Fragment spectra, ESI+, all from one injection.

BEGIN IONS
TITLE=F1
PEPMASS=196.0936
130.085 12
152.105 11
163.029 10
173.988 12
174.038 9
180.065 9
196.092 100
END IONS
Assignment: The ion is C8H15NNaO3+. This ion alone may not settle the call. Retention time: 1.9 min.

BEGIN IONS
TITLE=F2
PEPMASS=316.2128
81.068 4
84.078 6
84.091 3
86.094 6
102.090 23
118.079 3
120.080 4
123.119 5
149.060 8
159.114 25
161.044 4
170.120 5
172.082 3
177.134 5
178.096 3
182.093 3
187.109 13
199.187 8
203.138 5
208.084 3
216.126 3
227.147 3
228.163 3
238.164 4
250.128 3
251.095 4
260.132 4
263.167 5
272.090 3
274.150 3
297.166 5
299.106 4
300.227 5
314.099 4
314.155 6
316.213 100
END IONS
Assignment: Precursor loses C6H6 to 238.164. Formula: undetermined. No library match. Retention time: 2.2 min.

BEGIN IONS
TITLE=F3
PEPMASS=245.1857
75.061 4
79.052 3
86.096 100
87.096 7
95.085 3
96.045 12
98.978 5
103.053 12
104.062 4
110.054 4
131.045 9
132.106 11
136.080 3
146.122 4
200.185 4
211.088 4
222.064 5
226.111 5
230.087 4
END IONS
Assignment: Likely formula C12H24N2O3 ([M+H]+, ion C12H25N2O3+). Class: Carboxylic acids and derivatives. (p = 0.88). Retention time: 2.2 min.
Annotated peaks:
- 86.096 C5H12N+ (loss of C7H13NO3)
- 96.045 C5H6NO+ (loss of C7H19NO2)
- 103.053 C8H7+ (loss of C4H18N2O3)
- 131.045 C4H7N2O3+ (loss of C8H18)
Chance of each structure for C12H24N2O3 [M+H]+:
- Leucylleucine, CC(C)CC(N)C(=O)NC(CC(C)C)C(=O)O 0.09
- H-Leu-Ile-OH, CCC(C)C(NC(=O)C(N)CC(C)C)C(=O)O 0.06
- H-Ile-Leu-OH, CCC(C)C(N)C(=O)NC(CC(C)C)C(=O)O 0.04
- not listed 0.81

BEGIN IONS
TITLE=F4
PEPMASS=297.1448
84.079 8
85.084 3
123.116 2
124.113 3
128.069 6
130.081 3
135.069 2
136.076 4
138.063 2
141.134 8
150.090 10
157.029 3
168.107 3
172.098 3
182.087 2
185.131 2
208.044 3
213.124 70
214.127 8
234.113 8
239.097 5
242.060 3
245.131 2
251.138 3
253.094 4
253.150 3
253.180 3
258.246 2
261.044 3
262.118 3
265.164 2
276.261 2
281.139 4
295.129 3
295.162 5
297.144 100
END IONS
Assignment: Tentative formulas, best first: C14H21N2O5+ (score 0.54, explains 54%). The first would be C14H20N2O5 as [M+H]+. Under C14H21N2O5+: fragments: 251.138 C13H19N2O3+, 234.113 C13H16NO3+, 213.124 C10H17N2O3+, 150.090 C9H12NO+, 136.076 C8H10NO+, 128.069 C6H10NO2+, 84.079 C5H10N+. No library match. Retention time: 2.0 min.

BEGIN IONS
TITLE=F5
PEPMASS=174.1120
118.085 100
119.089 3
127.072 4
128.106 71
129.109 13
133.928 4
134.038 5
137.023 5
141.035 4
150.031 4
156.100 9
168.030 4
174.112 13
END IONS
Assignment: Precursor loses CH2O2 to 128.106. Tentative formulas, best first: C8H16NO3+ (score 0.94, explains 41%). The first would be C8H15NO3 as [M+H]+. Under C8H16NO3+: peaks explained: 128.106 C7H14NO+, 118.085 C5H12NO2+. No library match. Retention time: 2.0 min.

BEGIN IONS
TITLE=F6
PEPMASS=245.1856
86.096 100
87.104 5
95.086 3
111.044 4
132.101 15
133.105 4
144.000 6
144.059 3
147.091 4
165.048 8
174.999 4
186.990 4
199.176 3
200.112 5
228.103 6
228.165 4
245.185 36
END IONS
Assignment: Likely formula C12H24N2O3 ([M+H]+, ion C12H25N2O3+). Class: Carboxylic acids and derivatives. This scan alone may not settle the call. (p = 0.84). Retention time: 2.1 min.
Annotated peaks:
- 86.096 C5H12N+ (loss of C7H13NO3)
- 132.101 C6H14NO2+ (loss of C6H11NO)
- 245.185 C12H25N2O3+ precursor
Chance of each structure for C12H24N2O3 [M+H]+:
- Leucylleucine, CC(C)CC(N)C(=O)NC(CC(C)C)C(=O)O 0.20
- H-Leu-Ile-OH, CCC(C)C(NC(=O)C(N)CC(C)C)C(=O)O 0.12
- H-Ile-Leu-OH, CCC(C)C(N)C(=O)NC(CC(C)C)C(=O)O 0.06
- not listed 0.62

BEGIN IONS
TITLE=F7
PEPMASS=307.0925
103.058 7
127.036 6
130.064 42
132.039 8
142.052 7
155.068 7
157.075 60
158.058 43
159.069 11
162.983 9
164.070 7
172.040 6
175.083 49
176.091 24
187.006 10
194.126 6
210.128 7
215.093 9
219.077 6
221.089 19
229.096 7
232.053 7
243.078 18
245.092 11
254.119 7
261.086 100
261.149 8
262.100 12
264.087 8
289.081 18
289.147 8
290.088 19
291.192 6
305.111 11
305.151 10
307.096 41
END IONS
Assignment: Precursor loses H2O to 289.081, CH2O2 to 261.086. Low-mass fragments fit 130.064 C9H8N+. Formula: undetermined. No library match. Retention time: 2.0 min.

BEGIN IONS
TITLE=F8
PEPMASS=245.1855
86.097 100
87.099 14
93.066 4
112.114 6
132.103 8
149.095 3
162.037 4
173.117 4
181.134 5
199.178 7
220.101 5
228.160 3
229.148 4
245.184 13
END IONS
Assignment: Likely formula C12H24N2O3 ([M+H]+, ion C12H25N2O3+). Class: Carboxylic acids and derivatives. This scan alone may not settle the call. (p = 0.86). Retention time: 2.1 min.
Annotated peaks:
- 86.097 C5H12N+ (loss of C7H13NO3)
- 181.134 C10H17N2O+ (loss of C2H8O2)
- 199.178 C11H23N2O+ (loss of CH2O2)
- 245.184 C12H25N2O3+ precursor
Chance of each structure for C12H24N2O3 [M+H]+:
- Leucylleucine, CC(C)CC(N)C(=O)NC(CC(C)C)C(=O)O 0.12
- H-Leu-Ile-OH, CCC(C)C(NC(=O)C(N)CC(C)C)C(=O)O 0.11
- not listed 0.77
